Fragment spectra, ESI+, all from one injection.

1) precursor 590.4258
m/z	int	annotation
85.1013	24	C6H13+
87.0442	14	C4H7O2+
89.0598	100
93.0698	4
119.0858	4
121.0648	31	C8H9O+
131.0703	5	C6H11O3+
133.0859	74
135.0803	5	C9H11O+
147.0805	13	C10H11O+
149.0961	5	C10H13O+
163.1118	5	C11H15O+
165.0911	20	C10H13O2+
177.1122	21
191.1069	4	C12H15O2+
209.1172	8	C12H17O3+
247.2057	30	C17H27O+
273.2208	3
291.2316	44	C19H31O2+
335.2578	6
447.2591	9	C22H39O9+ loss of C9H21N
573.4003	14	C31H57O9+ loss of NH3
590.4260	5	precursor
ID: [M+NH4]+ of C31H56O9; a weak lead is CCCCCCCCCc1ccc(OCCOCCOCCOCCOCCOCCOCCOCCO)cc1 or something close to it. Class: Phenol ethers. Confidence 0.52. tR 335 s.
Possible structures for C31H56O9 [M+NH4]+ (probability): CCCCCCCCCc1ccc(OCCOCCOCCOCCOCCOCCOCCOCCO)cc1: 30%; CCCCCCC(C)(C)c1ccc(OCCOCCOCCOCCOCCOCCOCCOCCO)cc1: 20%; none of these: 50%

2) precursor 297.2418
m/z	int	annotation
79.0543	24	C6H7+
81.0700	76	C6H9+
83.0856	39	C6H11+
93.0699	39	C7H9+
95.0855	76	C7H11+
97.0647	12	C6H9O+
97.1011	16	C7H13+
107.0855	44	C8H11+ loss of C10H22O3
109.1012	52	C8H13+ loss of C10H20O3
111.0807	11	C7H11O+ loss of C11H22O2
119.0853	13	C9H11+ loss of C9H22O3
121.1012	58	C9H13+ loss of C9H20O3
123.1167	28	C9H15+ loss of C9H18O3
135.0806	11	C9H11O+ loss of C9H22O2
135.1169	57	C10H15+ loss of C8H18O3
137.1322	19	C10H17+ loss of C8H16O3
149.0962	13	C10H13O+ loss of C8H20O2
149.1327	21	C11H17+ loss of C7H16O3
153.1274	90	C10H17O+ loss of C8H16O2
159.1166	11	C12H15+ loss of C6H18O3
163.1118	11	C11H15O+ loss of C7H18O2
163.1481	12	C12H19+ loss of C6H14O3
183.1378	49	C11H19O2+ loss of C7H14O
233.2266	24	C17H29+ loss of CH2O2 + H2O
243.2105	20	C18H27+ loss of 3 H2O
251.2366	21	C17H31O+ loss of CH2O2
261.2213	38	C18H29O+ loss of 2 H2O
279.2317	100	C18H31O2+ loss of H2O
ID: Likely the lipid FA 18:2;O (C18H32O3, [M+H]+). Confidence 0.86. tR 335 s.

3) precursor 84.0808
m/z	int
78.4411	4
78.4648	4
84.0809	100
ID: The ion is C5H10N+. A better scan would help confirm this. tR 335 s.

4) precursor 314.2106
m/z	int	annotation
81.0700	9	C6H9+
83.0857	4	C6H11+
85.1014	4	C6H13+
93.0702	3
95.0854	15	C7H11+
107.0857	4
119.0856	100	C9H11+ loss of C11H17NO2
121.1012	10	C9H13+ loss of C11H15NO2
127.1122	3
135.1171	8	C10H15+ loss of C10H13NO2
137.1329	4
155.1430	11	C10H19O+ loss of C10H9NO
233.2271	9
243.2106	3
261.2212	9
279.2316	54
297.2424	10
314.2124	5	precursor
ID: The ion is C20H28NO2+. A better scan would help confirm this. Confidence 0.97. tR 336 s.

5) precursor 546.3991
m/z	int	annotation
85.1013	23	C6H13+
87.0441	10	C4H7O2+
89.0598	100
93.0698	5	C7H9+
121.0648	42	C8H9O+
133.0859	74
135.0807	4
147.0804	14	C10H11O+
149.0961	4	C10H13O+
163.1119	5	C11H15O+
165.0911	30	C10H13O2+
177.1122	18
191.1064	3
209.1172	14	C12H17O3+
247.2056	31	C17H27O+
273.2210	3
291.2316	39	C19H31O2+
315.1801	4
335.2587	8
403.2328	21	C20H35O8+ loss of C9H21N
529.3735	20	C29H53O8+ loss of NH3
ID: [M+NH4]+ of C29H52O8; a weak lead is CCCCCCCCCc1ccc(OCCOCCOCCOCCOCCOCCOCCO)cc1 or something close to it. Class: Benzene and substituted derivatives. Confidence 0.52. tR 336 s.
Possible structures for C29H52O8 [M+NH4]+ (probability): CCCCCCCCCc1ccc(OCCOCCOCCOCCOCCOCCOCCO)cc1: 22%; CCCCCCC(C)(C)c1ccc(OCCOCCOCCOCCOCCOCCOCCO)cc1: 18%; none of these: 60%

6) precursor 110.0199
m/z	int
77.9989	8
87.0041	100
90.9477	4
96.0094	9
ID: Likely magnesium adduct ion: MgC2H4N3O+. Confidence 0.92. tR 337 s.

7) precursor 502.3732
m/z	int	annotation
85.1012	20	C6H13+
87.0440	5	C4H7O2+
89.0597	100
93.0698	8	C7H9+
119.0855	3
121.0648	55	C8H9O+
133.0859	75
135.0805	4
147.0805	11	C10H11O+
149.0959	6	C10H13O+
163.1114	6	C11H15O+
165.0910	41	C10H13O2+
177.1122	16
209.1174	18	C12H17O3+
247.2056	29	C17H27O+
271.1544	6	C14H23O5+
291.2315	43
315.1804	4	C16H27O6+ loss of C11H25NO
335.2570	4
359.2064	50	C18H31O7+ loss of C9H21N
415.1843	5
447.3470	3
485.3473	26	C27H49O7+ loss of NH3
ID: [M+NH4]+ of C27H48O7; a weak lead is CCCCCCCCCc1ccc(OCCOCCOCCOCCOCCOCCO)cc1 or something close to it. Class: Benzene and substituted derivatives. Confidence 0.51. tR 337 s.
Possible structures for C27H48O7 [M+NH4]+ (probability): CCCCCCC(C)(C)c1ccc(OCCOCCOCCOCCOCCOCCO)cc1: 21%; CCCCCCCCCc1ccc(OCCOCCOCCOCCOCCOCCO)cc1: 14%; none of these: 65%

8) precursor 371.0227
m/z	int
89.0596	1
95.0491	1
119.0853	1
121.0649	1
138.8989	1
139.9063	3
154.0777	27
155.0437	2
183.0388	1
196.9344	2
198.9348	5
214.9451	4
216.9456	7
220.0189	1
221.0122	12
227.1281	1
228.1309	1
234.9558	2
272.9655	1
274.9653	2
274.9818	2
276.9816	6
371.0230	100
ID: Reads as inorganic or metal-containing ion. Confidence 0.80. tR 339 s.

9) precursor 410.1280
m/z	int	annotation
105.0699	100	C8H9+
153.0466	6	C9H10Cl+
181.0414	5	C10H10ClO+
217.0183	43	C10H11Cl2O+ loss of C11H15NO2
242.0134	3
260.0237	6	C11H12Cl2NO2+ loss of C10H14O
356.1413	11	C21H23ClNO2+ loss of H3ClO
410.1284	73	precursor
ID: Likely formula C21H25Cl2NO3 ([M+H]+, ion C21H26Cl2NO3+). Confidence 0.87. tR 340 s.

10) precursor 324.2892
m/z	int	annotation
79.0545	6	C6H7+
81.0701	62	C6H9+
83.0858	23	C6H11+
86.9361	4
91.0543	4	C7H7+
93.0701	20	C7H9+
95.0856	74	C7H11+
97.0647	5	C6H9O+
97.1011	18	C7H13+
107.0853	14	C8H11+
109.1012	38	C8H13+
119.0860	7	C9H11+
121.1010	7	C9H13+
123.1169	7	C9H15+
133.1011	8	C10H13+ loss of C10H25NO2
135.1170	7	C10H15+ loss of C10H23NO2
147.1168	6	C11H15+ loss of C9H23NO2
149.0234	85
149.1324	8	C11H17+ loss of C9H21NO2
161.1319	8	C12H17+ loss of C8H21NO2
205.0858	6
215.0435	5
245.2263	9	C18H29+ loss of C2H9NO2
263.2374	5	C18H31O+ loss of C2H7NO
269.8028	4
306.2786	40	C20H36NO+ loss of H2O
307.2627	22	C20H35O2+ loss of NH3
324.2899	100	precursor
ID: The ion is C20H38NO2+. Confidence 1.00. tR 340 s.

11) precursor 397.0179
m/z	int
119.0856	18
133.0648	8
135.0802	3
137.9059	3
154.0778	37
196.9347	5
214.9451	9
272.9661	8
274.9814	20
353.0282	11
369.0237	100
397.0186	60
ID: Losses from the precursor: CO to 369.0237, CO2 to 353.0282. Low-mass fragments fit 119.0856 C9H11+. Formula candidates: C19H14BrN2O3+ 0.17. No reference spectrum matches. tR 341 s.

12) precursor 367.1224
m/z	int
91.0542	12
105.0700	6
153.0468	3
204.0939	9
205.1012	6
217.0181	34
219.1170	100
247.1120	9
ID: Low-mass fragments fit 105.0700 C8H9+, 91.0542 C7H7+. Formula candidates: C19H19N4O2S+ 0.31. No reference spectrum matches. tR 342 s.

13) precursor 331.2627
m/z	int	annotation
79.0545	9	C6H7+
81.0701	23	C6H9+
83.0857	7	C6H11+
91.0543	37	C7H7+
93.0699	15	C7H9+
95.0856	22	C7H11+
105.0699	39	C8H9+
107.0856	10	C8H11+
109.1012	11	C8H13+
117.0698	10	C9H9+
119.0856	34	C9H11+
121.1012	14	C9H13+
131.0856	26	C10H11+
133.1013	23	C10H13+ loss of C12H22O2
135.1170	9	C10H15+ loss of C12H20O2
145.1013	14	C11H13+ loss of C11H22O2
147.1169	10	C11H15+ loss of C11H20O2
159.1170	8	C12H15+ loss of C10H20O2
161.1328	11	C12H17+ loss of C10H18O2
169.1008	8	C13H13+ loss of C9H22O2
175.1481	14	C13H19+ loss of C9H16O2
183.1168	10
189.1635	12	C14H21+ loss of C8H14O2
203.1794	11	C15H23+ loss of C7H12O2
215.1792	8	C16H23+ loss of C6H12O2
247.1690	8	C16H23O2+ loss of C6H12
313.2516	10	C22H33O+ loss of H2O
331.2627	100	precursor
ID: Likely formula C22H34O2 ([M+H]+, ion C22H35O2+). Class: Fatty Acyls. Confidence 0.81. tR 342 s.

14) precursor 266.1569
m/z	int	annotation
88.0216	13	C3H6NS+ loss of C12H18O
100.0757	100	C5H10NO+ loss of C10H14S
116.0528	29	C5H10NS+ loss of C10H14O
224.1104	30	C12H18NOS+ loss of C3H6
266.1565	37	precursor
ID: Likely formula C15H23NOS ([M+H]+, ion C15H24NOS+). Confidence 0.74. tR 342 s.

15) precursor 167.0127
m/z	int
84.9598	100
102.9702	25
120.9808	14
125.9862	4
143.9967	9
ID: Reads as inorganic or metal-containing ion. Confidence 0.80. tR 343 s.

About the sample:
Organism: Homo sapiens
Instrument: Q Exactive
Study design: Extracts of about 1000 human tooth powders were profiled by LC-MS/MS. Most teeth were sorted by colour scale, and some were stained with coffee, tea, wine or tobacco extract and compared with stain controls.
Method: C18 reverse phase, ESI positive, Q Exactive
Extract: methanol-water (1:1)
Material: tooth powder
Clinical group: no disease reported
Data set: phase2 1000 teeth
Repository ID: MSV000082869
